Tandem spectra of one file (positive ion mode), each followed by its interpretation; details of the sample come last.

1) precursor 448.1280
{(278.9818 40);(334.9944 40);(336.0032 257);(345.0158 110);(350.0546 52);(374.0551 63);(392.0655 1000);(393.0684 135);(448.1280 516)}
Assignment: Likely metal adduct ion. Retention time: 6.4 min.

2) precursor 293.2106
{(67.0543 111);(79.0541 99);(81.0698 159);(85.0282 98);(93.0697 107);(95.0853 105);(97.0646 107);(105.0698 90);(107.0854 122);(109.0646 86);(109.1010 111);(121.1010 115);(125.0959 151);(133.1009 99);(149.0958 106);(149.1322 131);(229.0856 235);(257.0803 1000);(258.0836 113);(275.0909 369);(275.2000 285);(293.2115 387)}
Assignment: Ion formula C18H29O3+; adduct and structure open. Retention time: 6.4 min.

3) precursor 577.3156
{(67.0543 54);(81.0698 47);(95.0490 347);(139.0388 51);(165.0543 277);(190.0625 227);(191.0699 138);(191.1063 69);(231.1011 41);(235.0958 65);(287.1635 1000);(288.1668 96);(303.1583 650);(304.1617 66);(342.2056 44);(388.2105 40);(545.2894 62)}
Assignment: Low-mass fragments fit 139.0388 C7H7O3+, 95.0490 C6H7O+, 67.0543 C5H7+. Formula: undetermined. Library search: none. Retention time: 6.5 min.

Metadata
Organism or sample type: Alternaria
Mass spectrometer: Q Exactive
Study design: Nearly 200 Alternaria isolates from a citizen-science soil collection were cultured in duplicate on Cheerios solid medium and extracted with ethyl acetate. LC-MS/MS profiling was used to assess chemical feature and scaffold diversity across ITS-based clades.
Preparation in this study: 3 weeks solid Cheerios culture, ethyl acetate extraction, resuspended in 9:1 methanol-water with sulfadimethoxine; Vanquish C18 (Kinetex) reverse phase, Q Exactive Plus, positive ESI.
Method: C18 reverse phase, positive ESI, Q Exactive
Material: fungal culture extract
Time: 3 weeks
Extract: ethyl acetate
Project: Chemical and Genetic Fungal Diversity
